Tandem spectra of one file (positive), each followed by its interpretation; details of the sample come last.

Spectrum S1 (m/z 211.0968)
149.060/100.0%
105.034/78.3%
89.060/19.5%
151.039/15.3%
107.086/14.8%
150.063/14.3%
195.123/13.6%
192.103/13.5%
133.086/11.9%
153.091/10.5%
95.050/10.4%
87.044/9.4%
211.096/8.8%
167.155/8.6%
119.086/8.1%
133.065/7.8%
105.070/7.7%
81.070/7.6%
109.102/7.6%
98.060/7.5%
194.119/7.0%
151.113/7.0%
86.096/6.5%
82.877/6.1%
[M+H]+ of C11H14O4, probably 2-(2-Hydroxyethoxy)ethyl benzoate, O=C(OCCOCCO)c1ccccc1. Estimated probability 0.76. Retention time: 9.5 min.
Structure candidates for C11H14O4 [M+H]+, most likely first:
0.76 2-(2-Hydroxyethoxy)ethyl benzoate, O=C(OCCOCCO)c1ccccc1
0.24 not listed
Peaks:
211.096: C11H15O4+ precursor
153.091: C9H13O2+ (loss of C2H2O2)
151.039: C8H7O3+ (loss of C3H8O)
149.060: C9H9O2+ (loss of C2H6O2)
133.065: C9H9O+ (loss of C2H6O3)
119.086: C9H11+ (loss of C2H4O4)
109.102: C8H13+
107.086: C8H11+
105.070: C8H9+
105.034: C7H5O+ benzoyl
95.050: C6H7O+
89.060: C4H9O2+
87.044: C4H7O2+
81.070: C6H9+

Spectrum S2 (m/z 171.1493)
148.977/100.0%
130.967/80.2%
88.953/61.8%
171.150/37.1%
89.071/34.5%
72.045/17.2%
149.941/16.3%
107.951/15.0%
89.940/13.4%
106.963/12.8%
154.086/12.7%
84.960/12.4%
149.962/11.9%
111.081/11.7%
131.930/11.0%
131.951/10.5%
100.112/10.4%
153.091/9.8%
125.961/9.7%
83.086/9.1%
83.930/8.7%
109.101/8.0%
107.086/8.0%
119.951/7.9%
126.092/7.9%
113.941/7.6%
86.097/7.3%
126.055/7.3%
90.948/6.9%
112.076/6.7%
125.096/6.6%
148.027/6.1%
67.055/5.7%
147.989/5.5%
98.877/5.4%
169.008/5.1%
Best ion formula, uncertain: C9H19N2O+. Some main peaks are unassigned, so the spectrum may be mixed. Retention time: 8.6 min.

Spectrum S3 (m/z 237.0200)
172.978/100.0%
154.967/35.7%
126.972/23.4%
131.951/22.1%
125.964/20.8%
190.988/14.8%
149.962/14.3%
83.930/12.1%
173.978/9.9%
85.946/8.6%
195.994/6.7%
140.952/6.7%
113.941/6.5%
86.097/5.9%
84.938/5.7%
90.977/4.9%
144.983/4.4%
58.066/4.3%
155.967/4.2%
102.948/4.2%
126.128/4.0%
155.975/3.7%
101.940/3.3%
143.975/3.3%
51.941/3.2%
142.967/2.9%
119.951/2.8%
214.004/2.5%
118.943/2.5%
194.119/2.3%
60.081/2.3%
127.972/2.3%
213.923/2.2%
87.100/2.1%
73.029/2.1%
Likely inorganic or metal-containing ion. Estimated probability 0.80. Retention time: 8.5 min.

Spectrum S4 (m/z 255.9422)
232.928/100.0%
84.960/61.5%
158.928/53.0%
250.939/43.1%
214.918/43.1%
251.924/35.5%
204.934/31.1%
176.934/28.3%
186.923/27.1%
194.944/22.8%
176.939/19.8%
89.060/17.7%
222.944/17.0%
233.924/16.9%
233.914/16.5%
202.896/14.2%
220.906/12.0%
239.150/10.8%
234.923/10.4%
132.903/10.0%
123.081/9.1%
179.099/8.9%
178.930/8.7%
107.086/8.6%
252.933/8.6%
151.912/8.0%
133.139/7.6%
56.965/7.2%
Likely inorganic or metal-containing ion. Estimated probability 0.80. Retention time: 8.4 min.

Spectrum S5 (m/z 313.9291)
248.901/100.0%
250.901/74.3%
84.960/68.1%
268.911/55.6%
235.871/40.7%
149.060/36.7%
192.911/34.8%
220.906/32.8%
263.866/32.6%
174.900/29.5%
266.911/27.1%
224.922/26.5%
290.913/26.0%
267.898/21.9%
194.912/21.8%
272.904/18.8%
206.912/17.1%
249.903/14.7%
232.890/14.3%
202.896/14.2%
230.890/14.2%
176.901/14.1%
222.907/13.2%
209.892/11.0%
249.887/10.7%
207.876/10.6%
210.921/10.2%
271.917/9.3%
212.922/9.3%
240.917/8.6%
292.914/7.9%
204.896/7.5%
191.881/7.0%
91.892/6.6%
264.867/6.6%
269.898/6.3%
Likely inorganic or metal-containing ion. Estimated probability 0.80. Retention time: 8.4 min.

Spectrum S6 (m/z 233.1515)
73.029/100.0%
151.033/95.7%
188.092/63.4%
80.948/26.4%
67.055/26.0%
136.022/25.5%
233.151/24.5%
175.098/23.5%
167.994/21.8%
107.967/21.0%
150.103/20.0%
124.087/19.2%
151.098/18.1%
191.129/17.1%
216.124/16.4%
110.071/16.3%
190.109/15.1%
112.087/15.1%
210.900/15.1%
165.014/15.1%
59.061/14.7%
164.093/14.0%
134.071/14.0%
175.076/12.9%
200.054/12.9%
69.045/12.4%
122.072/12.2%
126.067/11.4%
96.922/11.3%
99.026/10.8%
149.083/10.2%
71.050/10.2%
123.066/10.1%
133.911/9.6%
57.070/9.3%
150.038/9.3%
Best ion formula, uncertain: C13H22NaO2+. This ion alone may not settle the call. Retention time: 8.2 min.

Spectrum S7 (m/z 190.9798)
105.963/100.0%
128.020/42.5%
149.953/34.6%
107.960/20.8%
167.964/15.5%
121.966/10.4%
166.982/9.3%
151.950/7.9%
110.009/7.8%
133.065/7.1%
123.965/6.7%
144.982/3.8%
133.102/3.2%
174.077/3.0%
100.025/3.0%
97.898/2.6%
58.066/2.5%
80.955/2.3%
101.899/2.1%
Likely inorganic or metal-containing ion. A better scan would help confirm this. Estimated probability 0.78. Retention time: 8.7 min.

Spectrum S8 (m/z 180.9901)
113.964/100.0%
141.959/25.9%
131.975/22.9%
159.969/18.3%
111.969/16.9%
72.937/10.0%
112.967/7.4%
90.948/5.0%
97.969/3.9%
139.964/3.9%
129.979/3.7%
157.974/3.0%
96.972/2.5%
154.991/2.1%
Likely inorganic or metal-containing ion. Estimated probability 0.80. Retention time: 9.4 min.

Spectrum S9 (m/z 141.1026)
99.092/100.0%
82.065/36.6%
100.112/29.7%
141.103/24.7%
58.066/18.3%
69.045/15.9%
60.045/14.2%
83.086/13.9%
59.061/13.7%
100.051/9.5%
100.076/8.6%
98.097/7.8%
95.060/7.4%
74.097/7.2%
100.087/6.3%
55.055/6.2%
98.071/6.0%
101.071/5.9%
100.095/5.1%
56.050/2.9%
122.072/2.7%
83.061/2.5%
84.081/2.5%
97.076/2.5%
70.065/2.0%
Likely formula C7H12N2O ([M+H]+, ion C7H13N2O+). Estimated probability 0.85. Retention time: 8.2 min.
Peaks:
141.103: C7H13N2O+ precursor
101.071: C4H9N2O+ (loss of C3H4)
100.076: C5H10NO+ (loss of C2H3N)
99.092: C5H11N2+ (loss of C2H2O)
98.097: C6H12N+ (loss of HNCO)
95.060: C5H7N2+ (loss of C2H6O)
83.086: C6H11+ (loss of CH2N2O)
82.065: C5H8N+ (loss of C2H5NO)
74.097: C4H12N+ (loss of C3HNO)
69.045: C3H5N2+ (loss of C4H8O)
60.045: C2H6NO+ (loss of C5H7N)
59.061: C2H7N2+ (loss of C5H6O)
58.066: C3H8N+ (loss of C4H5NO)
55.055: C4H7+ (loss of C3H6N2O)

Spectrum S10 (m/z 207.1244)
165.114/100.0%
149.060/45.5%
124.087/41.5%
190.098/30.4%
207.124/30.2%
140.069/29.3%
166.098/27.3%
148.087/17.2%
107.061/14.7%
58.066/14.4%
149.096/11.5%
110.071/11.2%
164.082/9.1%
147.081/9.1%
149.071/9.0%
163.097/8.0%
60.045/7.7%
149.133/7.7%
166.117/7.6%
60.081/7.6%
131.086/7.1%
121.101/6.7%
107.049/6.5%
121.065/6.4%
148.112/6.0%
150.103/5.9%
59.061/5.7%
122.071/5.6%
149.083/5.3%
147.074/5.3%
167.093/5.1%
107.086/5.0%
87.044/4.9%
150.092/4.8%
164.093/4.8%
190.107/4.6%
Best ion formula, uncertain: C10H15N4O+. Estimated probability 0.66. Retention time: 8.3 min.
Peaks:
207.124: C10H15N4O+ precursor
190.098: C10H12N3O+ (loss of NH3)
167.093: C7H11N4O+ (loss of C3H4)
166.098: C8H12N3O+ (loss of C2H3N)
165.114: C8H13N4+ (loss of C2H2O)
164.082: C8H10N3O+ (loss of C2H5N)
163.097: C8H11N4+ (loss of C2H4O)
150.103: C8H12N3+ (loss of C2H3NO)
150.092: C9H12NO+ (loss of CH3N3)
149.083: C7H9N4+ (loss of C3H6O)
149.071: C8H9N2O+ (loss of C2H6N2)
148.087: C8H10N3+ (loss of C2H5NO)
140.069: C5H8N4O+•
124.087: C6H10N3+ (loss of C4H5NO)
122.071: C6H8N3+ (loss of C4H7NO)
121.065: C8H9O+ (loss of C2H6N4)
110.071: C5H8N3+ (loss of C5H7NO)
107.086: C8H11+
107.061: C6H7N2+
107.049: C7H7O+
60.081: C3H10N+
60.045: C2H6NO+
59.061: C2H7N2+
58.066: C3H8N+

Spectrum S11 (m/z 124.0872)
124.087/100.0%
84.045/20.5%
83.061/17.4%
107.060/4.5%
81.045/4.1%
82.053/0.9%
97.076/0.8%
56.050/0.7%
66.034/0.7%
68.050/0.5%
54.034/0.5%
Ion formula C6H10N3+; adduct and structure open. Estimated probability 0.96. Retention time: 8.2 min.
Peaks:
124.087: C6H10N3+ precursor
107.060: C6H7N2+ (loss of NH3)
83.061: C4H7N2+ (loss of C2H3N)
81.045: C4H5N2+ (loss of C2H5N)

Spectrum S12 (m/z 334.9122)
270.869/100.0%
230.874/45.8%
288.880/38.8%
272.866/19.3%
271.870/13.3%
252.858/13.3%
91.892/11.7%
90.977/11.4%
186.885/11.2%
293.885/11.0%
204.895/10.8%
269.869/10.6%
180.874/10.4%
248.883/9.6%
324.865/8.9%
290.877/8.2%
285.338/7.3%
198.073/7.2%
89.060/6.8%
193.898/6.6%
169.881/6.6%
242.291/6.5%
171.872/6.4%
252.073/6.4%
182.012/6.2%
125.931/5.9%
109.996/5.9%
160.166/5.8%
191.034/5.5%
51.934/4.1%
Likely inorganic or metal-containing ion. Estimated probability 0.80. Retention time: 8.4 min.

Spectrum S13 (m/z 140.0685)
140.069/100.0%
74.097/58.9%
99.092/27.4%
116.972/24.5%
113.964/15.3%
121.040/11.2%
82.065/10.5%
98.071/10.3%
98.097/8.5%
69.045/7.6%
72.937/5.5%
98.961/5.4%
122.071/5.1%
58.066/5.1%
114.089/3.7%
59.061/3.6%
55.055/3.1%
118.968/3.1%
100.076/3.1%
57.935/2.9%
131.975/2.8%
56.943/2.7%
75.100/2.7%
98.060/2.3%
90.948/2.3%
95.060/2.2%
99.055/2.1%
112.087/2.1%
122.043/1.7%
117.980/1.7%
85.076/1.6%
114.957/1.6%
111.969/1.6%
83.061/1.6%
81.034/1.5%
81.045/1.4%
Ion formula C5H11NNaO2+; adduct and structure open. This ion alone may not settle the call. Some main peaks are unassigned, so the spectrum may be mixed. Retention time: 8.3 min.

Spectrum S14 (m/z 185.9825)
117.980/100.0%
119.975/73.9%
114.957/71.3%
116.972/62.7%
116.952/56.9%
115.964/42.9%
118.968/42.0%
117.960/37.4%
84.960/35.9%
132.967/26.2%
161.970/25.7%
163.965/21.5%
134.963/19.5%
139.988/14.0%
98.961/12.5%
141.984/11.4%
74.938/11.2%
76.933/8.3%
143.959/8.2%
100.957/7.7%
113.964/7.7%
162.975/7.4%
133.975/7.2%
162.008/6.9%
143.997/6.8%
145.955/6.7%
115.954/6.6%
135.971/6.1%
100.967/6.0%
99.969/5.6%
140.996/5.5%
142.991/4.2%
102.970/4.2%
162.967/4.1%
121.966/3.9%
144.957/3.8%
Likely inorganic or metal-containing ion. Estimated probability 0.80. Retention time: 8.4 min.

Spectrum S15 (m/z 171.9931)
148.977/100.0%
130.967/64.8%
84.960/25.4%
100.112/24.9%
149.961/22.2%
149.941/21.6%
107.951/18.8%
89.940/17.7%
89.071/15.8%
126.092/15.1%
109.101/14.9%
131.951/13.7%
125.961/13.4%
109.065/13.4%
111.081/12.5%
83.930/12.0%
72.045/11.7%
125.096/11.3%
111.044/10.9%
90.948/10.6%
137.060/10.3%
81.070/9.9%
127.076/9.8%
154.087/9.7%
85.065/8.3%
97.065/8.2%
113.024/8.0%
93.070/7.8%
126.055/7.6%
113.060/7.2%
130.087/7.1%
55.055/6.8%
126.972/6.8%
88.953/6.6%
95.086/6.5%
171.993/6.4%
Probably not a sample metabolite as such: iron adduct ion, FeC4H8N2O2+. A better scan would help confirm this. Estimated probability 0.93. Retention time: 9.2 min.

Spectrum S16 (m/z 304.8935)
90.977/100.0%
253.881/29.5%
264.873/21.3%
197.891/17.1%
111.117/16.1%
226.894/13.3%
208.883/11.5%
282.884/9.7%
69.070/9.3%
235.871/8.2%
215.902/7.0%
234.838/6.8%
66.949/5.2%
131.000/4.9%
Likely inorganic or metal-containing ion. Estimated probability 0.80. Retention time: 9.0 min.

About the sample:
Acquired on: Q Exactive
Study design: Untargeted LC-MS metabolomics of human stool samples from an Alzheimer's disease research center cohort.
Run type: blank
Data set: U19 Stanford ADRC Samples
